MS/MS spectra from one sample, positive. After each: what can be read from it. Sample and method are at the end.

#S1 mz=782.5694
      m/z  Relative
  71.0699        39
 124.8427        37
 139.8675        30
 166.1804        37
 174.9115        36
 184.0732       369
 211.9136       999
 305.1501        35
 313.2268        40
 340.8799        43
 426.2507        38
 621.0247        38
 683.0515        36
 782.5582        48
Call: Ion formula C44H81NO8P+; adduct and structure open. Much of the strong signal is not assigned to this ion. Observed at 19.0 min.

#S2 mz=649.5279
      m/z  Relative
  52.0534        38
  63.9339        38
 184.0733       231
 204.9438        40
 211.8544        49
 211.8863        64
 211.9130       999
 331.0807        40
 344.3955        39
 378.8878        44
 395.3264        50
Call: Best ion formula, uncertain: C35H74N2O6P+. Much of the strong signal is not assigned to this ion. Observed at 18.5 min.

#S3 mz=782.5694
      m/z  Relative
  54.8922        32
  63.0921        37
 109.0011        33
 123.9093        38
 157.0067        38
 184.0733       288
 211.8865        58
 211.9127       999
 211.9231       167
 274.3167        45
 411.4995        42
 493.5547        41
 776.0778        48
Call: Ion formula C44H81NO8P+; adduct and structure open. Much of the strong signal is not assigned to this ion. Observed at 19.5 min.

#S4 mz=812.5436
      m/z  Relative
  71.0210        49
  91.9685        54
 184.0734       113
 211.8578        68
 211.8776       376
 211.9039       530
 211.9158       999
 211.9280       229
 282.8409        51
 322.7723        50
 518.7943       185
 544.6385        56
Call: Best ion formula, uncertain: C44H79NO10P+. A better scan would help confirm this. Much of the strong signal is not assigned to this ion. Observed at 19.5 min.

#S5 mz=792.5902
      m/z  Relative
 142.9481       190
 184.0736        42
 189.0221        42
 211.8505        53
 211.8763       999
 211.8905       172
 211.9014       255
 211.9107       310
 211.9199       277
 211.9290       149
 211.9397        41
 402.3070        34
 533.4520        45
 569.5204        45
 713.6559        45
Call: Best ion formula, uncertain: C46H83NO7P+. Much of the strong signal is not assigned to this ion. Observed at 19.6 min.

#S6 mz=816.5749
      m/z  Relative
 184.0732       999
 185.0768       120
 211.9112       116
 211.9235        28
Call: Tentatively the lipid PC 36:3;O2 (C44H82NO10P, [M+H]+). Estimated probability 0.64. Observed at 19.0 min.

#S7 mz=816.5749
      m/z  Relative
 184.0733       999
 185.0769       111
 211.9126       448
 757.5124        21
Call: Tentatively the lipid PC 36:3;O2 (C44H82NO10P, [M+H]+). Estimated probability 0.62. Observed at 19.4 min.

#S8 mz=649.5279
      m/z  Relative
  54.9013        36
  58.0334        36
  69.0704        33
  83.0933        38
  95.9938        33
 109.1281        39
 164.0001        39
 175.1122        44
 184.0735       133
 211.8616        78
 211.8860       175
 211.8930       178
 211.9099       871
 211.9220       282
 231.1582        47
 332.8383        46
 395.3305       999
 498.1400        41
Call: Best ion formula, uncertain: C35H74N2O6P+. Much of the strong signal is not assigned to this ion. Observed at 18.9 min.

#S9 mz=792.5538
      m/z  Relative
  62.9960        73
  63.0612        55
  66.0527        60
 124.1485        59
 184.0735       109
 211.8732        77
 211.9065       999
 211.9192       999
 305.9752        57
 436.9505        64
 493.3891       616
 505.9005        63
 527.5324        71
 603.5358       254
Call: Best ion formula, uncertain: C45H79NO8P+. Much of the strong signal is not assigned to this ion. Observed at 19.2 min.

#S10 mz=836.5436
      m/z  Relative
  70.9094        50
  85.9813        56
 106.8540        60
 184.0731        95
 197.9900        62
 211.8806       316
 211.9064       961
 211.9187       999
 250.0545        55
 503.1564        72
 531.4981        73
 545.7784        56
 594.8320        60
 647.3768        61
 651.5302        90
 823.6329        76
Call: Best ion formula, uncertain: C46H79NO10P+. A better scan would help confirm this. Much of the strong signal is not assigned to this ion. Observed at 19.1 min.

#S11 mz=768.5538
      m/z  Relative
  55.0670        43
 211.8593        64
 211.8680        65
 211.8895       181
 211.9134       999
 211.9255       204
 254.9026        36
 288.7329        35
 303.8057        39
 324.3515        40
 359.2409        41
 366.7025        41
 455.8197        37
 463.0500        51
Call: Best ion formula, uncertain: C43H79NO8P+. A better scan would help confirm this. Much of the strong signal is not assigned to this ion. Observed at 18.5 min.

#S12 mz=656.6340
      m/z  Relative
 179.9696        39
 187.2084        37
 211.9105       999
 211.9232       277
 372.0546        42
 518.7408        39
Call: Reads as inorganic or metal-containing ion. Estimated probability 0.65. Observed at 19.2 min.

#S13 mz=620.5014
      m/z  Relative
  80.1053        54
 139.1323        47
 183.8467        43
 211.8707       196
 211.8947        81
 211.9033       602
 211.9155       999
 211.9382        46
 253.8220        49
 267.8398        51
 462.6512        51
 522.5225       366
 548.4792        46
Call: Ion formula C34H71NO6P+; adduct and structure open. A better scan would help confirm this. Much of the strong signal is not assigned to this ion. Observed at 19.4 min.

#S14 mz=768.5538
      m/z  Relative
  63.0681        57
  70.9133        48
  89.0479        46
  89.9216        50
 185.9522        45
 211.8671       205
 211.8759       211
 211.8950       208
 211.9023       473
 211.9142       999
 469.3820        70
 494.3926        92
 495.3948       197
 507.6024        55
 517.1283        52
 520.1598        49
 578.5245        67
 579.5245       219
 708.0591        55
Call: Best ion formula, uncertain: C43H79NO8P+. Much of the strong signal is not assigned to this ion. Observed at 18.9 min.

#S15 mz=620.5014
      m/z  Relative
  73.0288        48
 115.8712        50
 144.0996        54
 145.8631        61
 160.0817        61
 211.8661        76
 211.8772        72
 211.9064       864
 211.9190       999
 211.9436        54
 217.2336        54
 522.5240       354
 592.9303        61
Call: Ion formula C34H71NO6P+; adduct and structure open. A better scan would help confirm this. Much of the strong signal is not assigned to this ion. Observed at 19.8 min.

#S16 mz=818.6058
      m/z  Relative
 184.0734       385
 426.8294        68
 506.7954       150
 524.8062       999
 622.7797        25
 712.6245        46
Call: Best ion formula, uncertain: C48H85NO7P+. This spectrum alone may not be enough to confirm it. Much of the strong signal is not assigned to this ion. Observed at 19.6 min.

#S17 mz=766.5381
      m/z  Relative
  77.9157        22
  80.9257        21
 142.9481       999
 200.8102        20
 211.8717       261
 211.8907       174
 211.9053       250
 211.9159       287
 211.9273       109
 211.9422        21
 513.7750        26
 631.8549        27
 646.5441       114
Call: Best ion formula, uncertain: C43H77NO8P+. A better scan would help confirm this. Much of the strong signal is not assigned to this ion. Observed at 19.7 min.

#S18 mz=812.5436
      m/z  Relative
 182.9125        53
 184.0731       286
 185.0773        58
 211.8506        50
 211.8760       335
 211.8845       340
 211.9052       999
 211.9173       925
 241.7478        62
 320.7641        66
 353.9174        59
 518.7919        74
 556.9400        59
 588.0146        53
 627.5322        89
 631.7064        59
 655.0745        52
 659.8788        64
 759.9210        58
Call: Best ion formula, uncertain: C44H79NO10P+. Much of the strong signal is not assigned to this ion. Observed at 18.7 min.

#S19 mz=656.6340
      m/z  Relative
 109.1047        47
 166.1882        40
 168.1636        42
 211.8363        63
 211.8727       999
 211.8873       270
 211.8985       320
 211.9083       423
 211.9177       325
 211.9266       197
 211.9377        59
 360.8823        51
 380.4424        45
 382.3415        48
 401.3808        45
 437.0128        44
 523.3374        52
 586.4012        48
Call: Reads as inorganic or metal-containing ion. Estimated probability 0.80. Observed at 19.7 min.

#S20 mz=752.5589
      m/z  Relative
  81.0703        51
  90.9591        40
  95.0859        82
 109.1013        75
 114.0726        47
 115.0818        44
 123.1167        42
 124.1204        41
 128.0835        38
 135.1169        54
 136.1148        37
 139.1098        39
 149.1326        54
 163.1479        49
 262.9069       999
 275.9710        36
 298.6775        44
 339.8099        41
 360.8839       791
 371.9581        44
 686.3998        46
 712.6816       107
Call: Small ions: 149.1326 C11H17+, 135.1169 C10H15+, 109.1013 C8H13+, 95.0859 C7H11+, 81.0703 C6H9+. No confident formula. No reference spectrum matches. Observed at 18.6 min.

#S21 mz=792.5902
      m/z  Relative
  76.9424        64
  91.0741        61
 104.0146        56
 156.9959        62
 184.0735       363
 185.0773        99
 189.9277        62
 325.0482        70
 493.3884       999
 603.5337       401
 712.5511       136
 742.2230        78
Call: Best ion formula, uncertain: C46H83NO7P+. A better scan would help confirm this. Observed at 18.9 min.

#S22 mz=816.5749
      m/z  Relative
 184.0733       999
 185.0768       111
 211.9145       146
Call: Tentatively the lipid PC 36:3;O2 (C44H82NO10P, [M+H]+). Estimated probability 0.63. Observed at 19.9 min.

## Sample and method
Species: Saccharomyces cerevisiae
Mass spectrometer: Q Exactive
Method: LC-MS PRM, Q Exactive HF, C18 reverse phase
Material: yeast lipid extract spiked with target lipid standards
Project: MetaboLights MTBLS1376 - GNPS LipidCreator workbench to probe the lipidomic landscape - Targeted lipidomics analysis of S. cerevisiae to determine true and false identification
